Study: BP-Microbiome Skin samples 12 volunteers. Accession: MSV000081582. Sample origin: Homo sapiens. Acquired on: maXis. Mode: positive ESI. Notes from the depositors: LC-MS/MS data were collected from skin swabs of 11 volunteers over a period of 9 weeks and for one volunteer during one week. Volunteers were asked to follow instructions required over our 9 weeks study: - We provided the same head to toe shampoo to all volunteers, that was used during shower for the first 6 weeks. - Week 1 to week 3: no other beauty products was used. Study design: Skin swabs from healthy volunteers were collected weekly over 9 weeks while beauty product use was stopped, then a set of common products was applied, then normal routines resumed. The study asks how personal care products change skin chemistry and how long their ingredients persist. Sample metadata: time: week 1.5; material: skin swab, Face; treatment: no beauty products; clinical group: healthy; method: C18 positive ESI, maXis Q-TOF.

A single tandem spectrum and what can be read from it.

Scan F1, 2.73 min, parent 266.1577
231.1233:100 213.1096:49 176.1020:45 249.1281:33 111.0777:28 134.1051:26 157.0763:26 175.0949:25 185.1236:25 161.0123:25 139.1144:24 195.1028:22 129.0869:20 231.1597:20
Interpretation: Tentative composition C11H24NO6+. This scan alone may not settle the call. Much of the strong signal is not assigned to this ion.
